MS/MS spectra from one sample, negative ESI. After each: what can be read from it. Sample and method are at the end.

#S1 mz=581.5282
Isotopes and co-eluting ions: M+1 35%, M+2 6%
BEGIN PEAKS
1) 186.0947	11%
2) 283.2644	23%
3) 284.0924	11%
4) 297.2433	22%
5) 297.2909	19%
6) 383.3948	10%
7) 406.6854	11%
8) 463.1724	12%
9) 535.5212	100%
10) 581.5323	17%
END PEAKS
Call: Tentative composition C35H69N2O4-. RT 11.8 min. Collision energy 30.
Peak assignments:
- m/z 283.2644 C18H35O2-
- m/z 297.2433 C18H33O3-
- m/z 297.2909 C18H37N2O-
- m/z 535.5212 C34H67N2O2- (loss of CH2O2)
- m/z 581.5323 precursor

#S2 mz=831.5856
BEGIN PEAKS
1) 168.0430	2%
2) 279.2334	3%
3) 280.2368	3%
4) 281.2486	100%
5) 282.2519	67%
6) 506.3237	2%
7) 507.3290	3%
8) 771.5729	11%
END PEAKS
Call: Tentative composition C42H85N2NaO10P-. Another ion of the same compound would help confirm this. RT 11.8 min. Collision energy 30.
Peak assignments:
- m/z 281.2486 C18H33O2-

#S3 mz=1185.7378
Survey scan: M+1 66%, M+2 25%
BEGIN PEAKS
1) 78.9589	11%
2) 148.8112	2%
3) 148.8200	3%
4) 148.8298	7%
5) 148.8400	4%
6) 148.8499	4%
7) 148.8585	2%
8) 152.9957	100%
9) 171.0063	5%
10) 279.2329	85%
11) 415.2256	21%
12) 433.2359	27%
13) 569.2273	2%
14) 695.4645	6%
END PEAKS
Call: Ion C63H111O16P2-, likely [M-H]- of C63H112O16P2; structure open. Class: Glycerophospholipids. RT 11.8 min. Collision energy 30.
Possible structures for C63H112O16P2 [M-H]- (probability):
- CCCCCC=CCC=CCCCCCCCC(=O)OCC(O)COP(=O)(O)OCC(O)COP(=O)(O)OCC(COC(=O)CCCCCCCC=CCC=CCCCCC)OC(=O)CCCCCCCC=CCC=CCCCCC, p=0.43
- 1,2,2'-trilinoleoyl-,1'-monolysocardiolipin, CCCCCC=CCC=CCCCCCCCC(=O)OCC(COP(=O)(O)OCC(O)COP(=O)(O)OCC(CO)OC(=O)CCCCCCCC=CCC=CCCCCC)OC(=O)CCCCCCCC=CCC=CCCCCC, p=0.15
- not listed, p=0.42
Peak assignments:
- m/z 78.9589 O3P-
- m/z 152.9957 C3H6O5P-
- m/z 171.0063 C3H8O6P-
- m/z 279.2329 C18H31O2-

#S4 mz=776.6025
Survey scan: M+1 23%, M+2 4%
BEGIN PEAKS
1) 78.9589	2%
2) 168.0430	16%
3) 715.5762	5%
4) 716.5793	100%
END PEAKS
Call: Likely the lipid SM 36:1;O2 (C41H83N2O6P, [M+HCOO]-). The selected precursor is its M+1 isotope peak. RT 11.8 min. Collision energy 30.

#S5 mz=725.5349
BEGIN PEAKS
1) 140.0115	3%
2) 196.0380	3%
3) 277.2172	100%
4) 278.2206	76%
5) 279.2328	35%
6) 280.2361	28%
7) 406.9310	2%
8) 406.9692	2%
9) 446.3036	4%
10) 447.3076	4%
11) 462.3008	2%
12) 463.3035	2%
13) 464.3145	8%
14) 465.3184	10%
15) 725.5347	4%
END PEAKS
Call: Likely the lipid PE O-36:4 (C41H76NO7P, [M-H]-). The selected precursor is its M+1 isotope peak. RT 11.8 min. Collision energy 30.

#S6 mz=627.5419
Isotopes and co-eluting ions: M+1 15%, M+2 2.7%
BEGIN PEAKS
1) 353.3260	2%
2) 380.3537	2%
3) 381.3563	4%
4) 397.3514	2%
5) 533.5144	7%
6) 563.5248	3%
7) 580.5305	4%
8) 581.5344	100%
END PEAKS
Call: Ion formula C37H72NO6-; adduct and structure open. The selected precursor is its M+1 isotope peak. RT 11.8 min. Collision energy 30.

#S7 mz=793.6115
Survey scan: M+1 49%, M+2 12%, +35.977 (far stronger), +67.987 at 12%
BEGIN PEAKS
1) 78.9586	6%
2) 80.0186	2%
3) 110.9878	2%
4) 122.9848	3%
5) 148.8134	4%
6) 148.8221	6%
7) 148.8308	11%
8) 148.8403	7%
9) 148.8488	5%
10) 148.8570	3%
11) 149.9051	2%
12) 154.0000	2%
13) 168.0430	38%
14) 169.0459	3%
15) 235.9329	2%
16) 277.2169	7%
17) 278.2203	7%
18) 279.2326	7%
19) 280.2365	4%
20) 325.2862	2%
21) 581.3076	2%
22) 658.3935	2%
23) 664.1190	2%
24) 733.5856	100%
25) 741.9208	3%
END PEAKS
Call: Likely the lipid SM 36:0;O3 (C41H85N2O7P, [M+HCOO]-). RT 11.8 min. Collision energy 30.
Peak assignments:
- m/z 78.9586 O3P-
- m/z 168.0430 C4H11NO4P-
- m/z 277.2169 C18H29O2-
- m/z 279.2326 C18H31O2-
- m/z 733.5856 C40H82N2O7P- (loss of C2H4O2)

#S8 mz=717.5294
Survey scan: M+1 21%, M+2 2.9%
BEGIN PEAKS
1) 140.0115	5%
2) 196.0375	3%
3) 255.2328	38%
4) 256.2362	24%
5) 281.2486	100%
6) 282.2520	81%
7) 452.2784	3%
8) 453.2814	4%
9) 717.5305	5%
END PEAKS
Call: Lipid PE 34:1 (C39H76NO8P, [M-H]-); chains and positions are not fixed. The selected precursor is its M+1 isotope peak. RT 11.8 min. Collision energy 30.

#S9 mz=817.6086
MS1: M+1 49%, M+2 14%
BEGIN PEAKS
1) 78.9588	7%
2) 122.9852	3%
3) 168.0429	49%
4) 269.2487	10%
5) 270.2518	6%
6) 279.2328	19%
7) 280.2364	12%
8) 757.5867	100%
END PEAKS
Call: Likely the lipid SM 38:2;O3 (C43H85N2O7P, [M+HCOO]-). RT 11.8 min. Collision energy 30.
Peak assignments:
- m/z 78.9588 O3P-
- m/z 168.0429 C4H11NO4P-
- m/z 269.2487 C17H33O2-
- m/z 279.2328 C18H31O2-
- m/z 757.5867 C42H82N2O7P- (loss of C2H4O2)

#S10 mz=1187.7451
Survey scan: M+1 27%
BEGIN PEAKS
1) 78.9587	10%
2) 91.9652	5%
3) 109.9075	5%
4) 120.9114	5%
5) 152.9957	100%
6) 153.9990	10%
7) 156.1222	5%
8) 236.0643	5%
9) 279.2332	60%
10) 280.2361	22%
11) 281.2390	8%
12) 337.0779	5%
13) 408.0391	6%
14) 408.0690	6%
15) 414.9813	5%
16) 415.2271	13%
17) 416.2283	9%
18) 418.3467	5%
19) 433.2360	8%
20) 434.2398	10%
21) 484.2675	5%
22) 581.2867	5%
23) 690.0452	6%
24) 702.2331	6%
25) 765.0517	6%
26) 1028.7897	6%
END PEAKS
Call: Tentative composition C63H111O16P2-. The selected precursor is its M+2 isotope peak. RT 11.8 min. Collision energy 30.

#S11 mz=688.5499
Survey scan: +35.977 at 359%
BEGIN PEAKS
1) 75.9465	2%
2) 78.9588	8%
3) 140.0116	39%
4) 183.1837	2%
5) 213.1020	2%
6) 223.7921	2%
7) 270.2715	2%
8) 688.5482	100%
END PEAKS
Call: Likely the lipid PE-Cer 36:1;O2 (C38H77N2O6P, [M-H]-). The selected precursor is its M+1 isotope peak. RT 11.9 min. Collision energy 30.

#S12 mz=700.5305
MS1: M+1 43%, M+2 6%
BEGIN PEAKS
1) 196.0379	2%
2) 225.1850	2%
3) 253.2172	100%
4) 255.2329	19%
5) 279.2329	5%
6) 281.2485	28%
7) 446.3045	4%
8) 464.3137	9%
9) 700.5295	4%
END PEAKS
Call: Ion C39H75NO7P-, likely [M-H]- of C39H76NO7P; structure open. Class: Glycerophospholipids. RT 11.9 min. Collision energy 30.
Peak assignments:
- m/z 253.2172 C16H29O2-
- m/z 255.2329 C16H31O2-
- m/z 279.2329 C18H31O2-
- m/z 281.2485 C18H33O2-
- m/z 446.3045 C23H45NO5P-
- m/z 464.3137 C23H47NO6P-
- m/z 700.5295 precursor

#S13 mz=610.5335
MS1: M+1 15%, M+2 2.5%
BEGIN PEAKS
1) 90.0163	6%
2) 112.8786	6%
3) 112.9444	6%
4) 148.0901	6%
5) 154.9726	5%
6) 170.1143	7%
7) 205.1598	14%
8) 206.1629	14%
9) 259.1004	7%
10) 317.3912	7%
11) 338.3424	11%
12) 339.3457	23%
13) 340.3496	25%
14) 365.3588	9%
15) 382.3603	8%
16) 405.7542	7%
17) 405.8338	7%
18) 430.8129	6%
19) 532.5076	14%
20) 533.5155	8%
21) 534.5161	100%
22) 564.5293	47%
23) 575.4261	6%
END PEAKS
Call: Neutral losses: CH2O2 to 564.5293. Tentative formulas, best first: C39H68N3O2-, score 0.25. RT 11.9 min. Collision energy 30.

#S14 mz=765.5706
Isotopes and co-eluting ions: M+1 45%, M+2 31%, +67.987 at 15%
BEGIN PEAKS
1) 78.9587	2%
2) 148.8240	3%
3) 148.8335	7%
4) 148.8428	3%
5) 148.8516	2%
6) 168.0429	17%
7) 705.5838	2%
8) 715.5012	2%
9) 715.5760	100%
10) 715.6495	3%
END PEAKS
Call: Tentative composition C41H83ClN2O6P-. RT 11.9 min. Collision energy 30.

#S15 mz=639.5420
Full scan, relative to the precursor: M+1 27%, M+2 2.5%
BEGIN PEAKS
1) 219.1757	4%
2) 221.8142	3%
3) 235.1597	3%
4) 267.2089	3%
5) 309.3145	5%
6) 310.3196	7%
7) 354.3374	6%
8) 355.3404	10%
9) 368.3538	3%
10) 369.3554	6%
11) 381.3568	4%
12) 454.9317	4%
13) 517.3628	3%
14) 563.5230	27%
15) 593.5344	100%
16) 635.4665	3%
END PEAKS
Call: Tentative composition C38H72NO6-. The selected precursor is its M+1 isotope peak. RT 11.9 min. Collision energy 30.

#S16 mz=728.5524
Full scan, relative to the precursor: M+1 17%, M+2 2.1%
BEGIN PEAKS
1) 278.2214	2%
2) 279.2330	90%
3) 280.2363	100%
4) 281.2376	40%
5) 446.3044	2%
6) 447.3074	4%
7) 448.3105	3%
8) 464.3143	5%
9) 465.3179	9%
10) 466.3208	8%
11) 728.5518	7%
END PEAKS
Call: Ion formula C41H77NO7P-; adduct and structure open. Class: Glycerophospholipids. The selected precursor is its M+2 isotope peak. RT 11.9 min. Collision energy 30.

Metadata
Source: Helicoverpa armigera
Mass spectrometer: Thermo Fusion Tribrid Orbitrap
Run details: treatment: artificial diet with rCanPI-7 protease inhibitor; material: whole larvae; time: early response (0.5-6 h); method: negative mode; medium: artificial diet; chromatography: Reversed phase; ACQUITY UPLC HSS T3 (100 x 2.1mm,1.8um)
Title: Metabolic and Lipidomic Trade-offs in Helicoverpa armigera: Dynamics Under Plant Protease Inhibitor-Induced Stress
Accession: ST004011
